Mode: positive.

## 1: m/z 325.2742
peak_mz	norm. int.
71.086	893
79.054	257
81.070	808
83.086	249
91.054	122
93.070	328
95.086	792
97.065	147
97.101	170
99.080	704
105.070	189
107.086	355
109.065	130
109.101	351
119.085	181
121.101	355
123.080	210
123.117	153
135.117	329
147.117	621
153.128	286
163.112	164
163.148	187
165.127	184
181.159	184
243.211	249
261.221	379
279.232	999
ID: Likely formula C20H36O3 ([M+H]+, ion C20H37O3+). Likely class: Fatty Acyls. (p = 0.84). RT = 845 s.
Annotated peaks: 71.086 C5H11+; 79.054 C6H7+; 81.070 C6H9+; 83.086 C6H11+; 91.054 C7H7+; 93.070 C7H9+; 95.086 C7H11+; 97.065 C6H9O+; 97.101 C7H13+; 99.080 C6H11O+; 105.070 C8H9+; 107.086 C8H11+; 109.065 C7H9O+; 109.101 C8H13+; 119.085 C9H11+; 121.101 C9H13+; 123.080 C8H11O+; 123.117 C9H15+; 135.117 C10H15+; 147.117 C11H15+; 153.128 C10H17O+; 163.112 C11H15O+; 163.148 C12H19+; 165.127 C11H17O+; 181.159 C12H21O+; 243.211 C18H27+; 261.221 C18H29O+; 279.232 C18H31O2+

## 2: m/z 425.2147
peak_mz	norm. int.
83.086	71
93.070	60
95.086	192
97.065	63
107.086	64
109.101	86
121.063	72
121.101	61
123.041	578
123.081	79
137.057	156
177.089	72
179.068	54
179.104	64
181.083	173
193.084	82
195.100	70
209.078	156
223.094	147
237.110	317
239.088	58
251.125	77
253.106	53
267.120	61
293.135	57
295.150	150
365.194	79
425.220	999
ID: Mass differences fit C2H4O2 to 365.194. Fragments with one fitting formula: 123.081 C8H11O+, 121.101 C9H13+, 109.101 C8H13+, 107.086 C8H11+, 95.086 C7H11+, 93.070 C7H9+, 83.086 C6H11+. Ranked ion formulas (unconfirmed): C20H34NaO8+ (score 0.15, explains 94%). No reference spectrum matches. RT = 847 s

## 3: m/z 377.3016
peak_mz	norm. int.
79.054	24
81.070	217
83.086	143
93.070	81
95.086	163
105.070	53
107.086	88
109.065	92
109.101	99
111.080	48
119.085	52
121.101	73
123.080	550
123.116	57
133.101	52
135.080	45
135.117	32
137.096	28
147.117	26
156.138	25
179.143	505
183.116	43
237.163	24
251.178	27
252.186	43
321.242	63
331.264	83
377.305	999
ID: Fragments with one fitting formula: 135.117 C10H15+, 133.101 C10H13+, 123.116 C9H15+, 121.101 C9H13+, 119.085 C9H11+, 109.101 C8H13+, 107.086 C8H11+, 105.070 C8H9+, 95.086 C7H11+, 93.070 C7H9+, 83.086 C6H11+, 81.070 C6H9+. No confident formula. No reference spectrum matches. RT = 851 s

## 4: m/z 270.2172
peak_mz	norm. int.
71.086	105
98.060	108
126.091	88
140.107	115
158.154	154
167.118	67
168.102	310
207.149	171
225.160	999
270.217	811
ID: Likely formula C14H27N3O2 ([M+H]+, ion C14H28N3O2+). (p = 0.89). RT = 841 s.
Annotated peaks: 71.086 C5H11+; 98.060 C5H8NO+; 126.091 C7H12NO+; 140.107 C8H14NO+; 158.154 C9H20NO+; 167.118 C9H15N2O+; 168.102 C9H14NO2+; 207.149 C12H19N2O+; 225.160 C12H21N2O2+; 270.217 C14H28N3O2+ precursor

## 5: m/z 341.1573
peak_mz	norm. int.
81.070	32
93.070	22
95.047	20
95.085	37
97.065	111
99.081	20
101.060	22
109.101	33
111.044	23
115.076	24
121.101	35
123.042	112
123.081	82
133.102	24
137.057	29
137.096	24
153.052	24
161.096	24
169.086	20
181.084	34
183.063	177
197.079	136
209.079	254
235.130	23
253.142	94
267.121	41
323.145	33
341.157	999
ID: Tentative composition C15H26NaO7+. (p = 0.60). RT = 848 s.
Annotated peaks: 81.070 C6H9+; 93.070 C7H9+; 95.047 C4H8NaO+; 95.085 C7H11+; 97.065 C6H9O+; 99.081 C6H11O+; 101.060 C5H9O2+; 109.101 C8H13+; 111.044 C6H7O2+; 115.076 C6H11O2+; 121.101 C9H13+; 123.042 C5H8NaO2+; 123.081 C8H11O+; 133.102 C10H13+; 137.057 C6H10NaO2+; 137.096 C9H13O+; 153.052 C6H10NaO3+; 161.096 C11H13O+; 169.086 C9H13O3+; 181.084 C8H14NaO3+; 183.063 C7H12NaO4+; 197.079 C8H14NaO4+; 209.079 C9H14NaO4+; 235.130 C12H20NaO3+; 253.142 C12H22NaO4+; 267.121 C12H20NaO5+; 341.157 C15H26NaO7+ precursor

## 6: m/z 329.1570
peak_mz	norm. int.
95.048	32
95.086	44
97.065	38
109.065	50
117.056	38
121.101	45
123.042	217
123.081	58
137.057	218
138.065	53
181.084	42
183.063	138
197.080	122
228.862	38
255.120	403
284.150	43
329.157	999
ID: Likely formula C14H26O7 ([M+Na]+, ion C14H26NaO7+). (p = 0.80). RT = 849 s.
Annotated peaks: 95.048 C4H8NaO+; 95.086 C7H11+; 97.065 C6H9O+; 109.065 C7H9O+; 121.101 C9H13+; 123.042 C5H8NaO2+; 123.081 C8H11O+; 137.057 C6H10NaO2+; 181.084 C8H14NaO3+; 183.063 C7H12NaO4+; 255.120 C11H20NaO5+; 329.157 C14H26NaO7+ precursor

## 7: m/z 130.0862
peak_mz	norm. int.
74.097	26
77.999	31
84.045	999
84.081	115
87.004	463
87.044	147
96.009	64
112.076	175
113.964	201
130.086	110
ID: Likely formula C6H11NO2 ([M+H]+, ion C6H12NO2+). (p = 0.86). RT = 840 s.
Annotated peaks: 84.045 C4H6NO+; 84.081 C5H10N+; 87.044 C4H7O2+; 112.076 C6H10NO+; 130.086 C6H12NO2+ precursor

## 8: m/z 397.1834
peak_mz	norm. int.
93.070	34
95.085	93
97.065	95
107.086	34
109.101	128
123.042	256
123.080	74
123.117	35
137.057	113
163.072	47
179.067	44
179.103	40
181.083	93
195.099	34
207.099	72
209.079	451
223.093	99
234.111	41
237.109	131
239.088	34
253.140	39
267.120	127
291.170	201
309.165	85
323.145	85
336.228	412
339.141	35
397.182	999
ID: Tentative composition C18H30NaO8+. (p = 0.56). RT = 846 s.
Annotated peaks: 93.070 C7H9+; 95.085 C7H11+; 97.065 C6H9O+; 107.086 C8H11+; 109.101 C8H13+; 123.042 C5H8NaO2+; 123.080 C8H11O+; 123.117 C9H15+; 137.057 C6H10NaO2+; 163.072 C8H12NaO2+; 179.103 C9H16NaO2+; 181.083 C8H14NaO3+; 195.099 C9H16NaO3+; 207.099 C10H16NaO3+; 209.079 C9H14NaO4+; 223.093 C10H16NaO4+; 237.109 C11H18NaO4+; 239.088 C10H16NaO5+; 253.140 C12H22NaO4+; 267.120 C12H20NaO5+; 323.145 C15H24NaO6+; 339.141 C15H24NaO7+; 397.182 C18H30NaO8+ precursor

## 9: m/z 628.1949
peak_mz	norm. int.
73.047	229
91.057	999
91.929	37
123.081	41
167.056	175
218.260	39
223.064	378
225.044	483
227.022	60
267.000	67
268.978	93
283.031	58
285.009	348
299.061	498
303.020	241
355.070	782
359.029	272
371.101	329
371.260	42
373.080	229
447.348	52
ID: Reads as siloxane background ion. (p = 0.95). RT = 863 s

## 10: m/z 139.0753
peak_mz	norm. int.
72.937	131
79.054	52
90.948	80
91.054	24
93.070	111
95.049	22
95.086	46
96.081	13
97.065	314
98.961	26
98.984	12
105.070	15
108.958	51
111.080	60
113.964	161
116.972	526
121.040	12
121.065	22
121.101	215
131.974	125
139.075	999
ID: Composition C8H11O2+; not identified further. RT = 854 s

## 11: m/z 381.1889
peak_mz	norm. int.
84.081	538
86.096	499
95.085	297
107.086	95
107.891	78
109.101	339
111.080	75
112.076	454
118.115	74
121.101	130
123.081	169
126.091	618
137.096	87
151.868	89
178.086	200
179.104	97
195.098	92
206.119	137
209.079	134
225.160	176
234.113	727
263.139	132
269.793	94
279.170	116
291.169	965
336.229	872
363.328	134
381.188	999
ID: Fragments with one fitting formula: 137.096 C9H13O+, 121.101 C9H13+, 109.101 C8H13+, 107.086 C8H11+, 95.085 C7H11+, 86.096 C5H12N+, 84.081 C5H10N+. Possible markers: 86.096 (leucine or isoleucine immonium), 84.081 (lysine or pipecolate immonium). No confident formula. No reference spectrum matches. RT = 862 s

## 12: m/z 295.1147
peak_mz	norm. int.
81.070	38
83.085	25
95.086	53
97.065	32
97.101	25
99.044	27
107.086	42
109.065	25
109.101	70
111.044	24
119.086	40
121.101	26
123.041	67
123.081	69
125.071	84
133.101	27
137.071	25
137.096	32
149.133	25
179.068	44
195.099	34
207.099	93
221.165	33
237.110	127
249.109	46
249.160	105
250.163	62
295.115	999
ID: Tentative composition C11H15N6O4+. This spectrum alone may not be enough to confirm it. (p = 0.61). RT = 846 s.
Ranked candidates for C11H14N6O4 [M+H]+: NC(=O)Nc1ncnc2c1ncn2C1CC(O)C(CO)O1, p=12%; none of these, p=88%
Annotated peaks: 81.070 C6H9+; 83.085 C6H11+; 95.086 C7H11+; 97.065 C6H9O+; 97.101 C7H13+; 99.044 C5H7O2+; 109.065 C7H9O+; 111.044 C6H7O2+; 125.071 C6H9N2O+; 137.071 C7H9N2O+; 179.068 C6H7N6O+; 195.099 C7H11N6O+; 207.099 C8H11N6O+; 237.110 C9H13N6O2+; 249.109 C10H13N6O2+; 295.115 C11H15N6O4+ precursor

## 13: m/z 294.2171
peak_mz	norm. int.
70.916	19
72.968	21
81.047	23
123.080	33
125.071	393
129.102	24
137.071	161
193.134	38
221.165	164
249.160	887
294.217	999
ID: Mass differences fit C2H7N to 249.160. Ranked ion formulas (unconfirmed): C16H28N3O2+ (score 0.84, explains 87%). If C16H28N3O2+: main product ions: 249.160 C14H21N2O2+, 221.165 C13H21N2O+, 193.134 C11H17N2O+, 137.071 C7H9N2O+, 125.071 C6H9N2O+. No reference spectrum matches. RT = 856 s

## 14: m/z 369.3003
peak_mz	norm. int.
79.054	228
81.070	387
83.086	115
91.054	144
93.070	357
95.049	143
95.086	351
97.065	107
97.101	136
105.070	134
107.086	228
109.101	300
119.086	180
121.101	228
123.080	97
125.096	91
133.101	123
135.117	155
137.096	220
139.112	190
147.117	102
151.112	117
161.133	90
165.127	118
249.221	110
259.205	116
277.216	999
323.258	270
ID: Tentative composition C22H41O4+. A better scan would help confirm this. (p = 0.82). RT = 843 s.
Annotated peaks: 79.054 C6H7+; 81.070 C6H9+; 83.086 C6H11+; 91.054 C7H7+; 93.070 C7H9+; 95.049 C6H7O+; 95.086 C7H11+; 97.065 C6H9O+; 97.101 C7H13+; 105.070 C8H9+; 107.086 C8H11+; 109.101 C8H13+; 119.086 C9H11+; 121.101 C9H13+; 123.080 C8H11O+; 125.096 C8H13O+; 133.101 C10H13+; 135.117 C10H15+; 137.096 C9H13O+; 139.112 C9H15O+; 147.117 C11H15+; 151.112 C10H15O+; 161.133 C12H17+; 165.127 C11H17O+; 249.221 C17H29O+; 323.258 C20H35O3+

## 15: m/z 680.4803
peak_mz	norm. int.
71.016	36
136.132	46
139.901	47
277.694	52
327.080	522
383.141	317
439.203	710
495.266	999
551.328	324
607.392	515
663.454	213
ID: Likely Tris(2,4-di-tert-butylphenyl)phosphate, CC(C)(C)c1ccc(OP(=O)(Oc2ccc(C(C)(C)C)cc2C(C)(C)C)Oc2ccc(C(C)(C)C)cc2C(C)(C)C)c(C(C)(C)C)c1 (C42H63O4P, [M+NH4]+). Likely class: Organic phosphoric acids and derivatives. (p = 0.83). RT = 867 s.
Ranked candidates for C42H63O4P [M+NH4]+: Tris(2,4-di-tert-butylphenyl)phosphate, CC(C)(C)c1ccc(OP(=O)(Oc2ccc(C(C)(C)C)cc2C(C)(C)C)Oc2ccc(C(C)(C)C)cc2C(C)(C)C)c(C(C)(C)C)c1, p=83%; none of these, p=17%
Annotated peaks: 383.141 C22H24O4P+; 439.203 C26H32O4P+; 495.266 C30H40O4P+; 551.328 C34H48O4P+; 607.392 C38H56O4P+; 663.454 C42H64O4P+

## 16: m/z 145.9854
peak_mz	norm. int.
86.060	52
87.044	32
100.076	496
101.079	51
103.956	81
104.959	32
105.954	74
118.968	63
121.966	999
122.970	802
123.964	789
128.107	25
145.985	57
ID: Reads as inorganic or metal-containing ion. (p = 0.80). RT = 865 s

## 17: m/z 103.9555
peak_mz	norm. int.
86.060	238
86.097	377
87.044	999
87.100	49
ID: No confident formula. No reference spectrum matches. RT = 850 s

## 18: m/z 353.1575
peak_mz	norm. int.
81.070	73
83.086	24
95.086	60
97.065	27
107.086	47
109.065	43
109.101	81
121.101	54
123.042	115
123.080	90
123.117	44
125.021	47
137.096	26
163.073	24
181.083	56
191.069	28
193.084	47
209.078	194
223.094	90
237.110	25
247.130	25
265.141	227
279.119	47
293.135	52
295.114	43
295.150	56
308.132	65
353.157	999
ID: Tentative composition C16H26NaO7+. This spectrum alone may not be enough to confirm it. (p = 0.60). RT = 847 s.
Annotated peaks: 81.070 C6H9+; 83.086 C6H11+; 95.086 C7H11+; 97.065 C6H9O+; 107.086 C8H11+; 109.065 C7H9O+; 109.101 C8H13+; 121.101 C9H13+; 123.042 C5H8NaO2+; 123.080 C8H11O+; 123.117 C9H15+; 125.021 C4H6NaO3+; 137.096 C9H13O+; 163.073 C8H12NaO2+; 181.083 C8H14NaO3+; 191.069 C9H12NaO3+; 193.084 C9H14NaO3+; 209.078 C9H14NaO4+; 223.094 C10H16NaO4+; 237.110 C11H18NaO4+; 247.130 C13H20NaO3+; 265.141 C13H22NaO4+; 279.119 C13H20NaO5+; 293.135 C14H22NaO5+; 295.114 C13H20NaO6+; 295.150 C14H24NaO5+; 353.157 C16H26NaO7+ precursor

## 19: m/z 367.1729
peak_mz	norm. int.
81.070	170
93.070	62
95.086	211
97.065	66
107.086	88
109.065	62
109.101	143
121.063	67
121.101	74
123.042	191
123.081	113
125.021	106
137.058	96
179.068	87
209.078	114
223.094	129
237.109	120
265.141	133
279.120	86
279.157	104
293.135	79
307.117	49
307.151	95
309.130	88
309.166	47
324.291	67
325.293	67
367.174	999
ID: Likely formula C17H28O7 ([M+Na]+, ion C17H28NaO7+). (p = 0.75). RT = 846 s.
Annotated peaks: 81.070 C6H9+; 93.070 C7H9+; 95.086 C7H11+; 97.065 C6H9O+; 107.086 C8H11+; 109.065 C7H9O+; 109.101 C8H13+; 121.063 C6H10NaO+; 121.101 C9H13+; 123.042 C5H8NaO2+; 123.081 C8H11O+; 125.021 C4H6NaO3+; 137.058 C6H10NaO2+; 179.068 C8H12NaO3+; 209.078 C9H14NaO4+; 223.094 C10H16NaO4+; 237.109 C11H18NaO4+; 265.141 C13H22NaO4+; 279.120 C13H20NaO5+; 279.157 C14H24NaO4+; 293.135 C14H22NaO5+; 307.117 C14H20NaO6+; 307.151 C15H24NaO5+; 309.130 C14H22NaO6+; 309.166 C15H26NaO5+; 367.174 C17H28NaO7+ precursor

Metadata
Mass spectrometer: Q Exactive
Run type: pooled QC
Method: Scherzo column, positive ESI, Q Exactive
Data set: Tomato Endophyte Positive Mode
Keywords: Tomato, Endophyte
Repository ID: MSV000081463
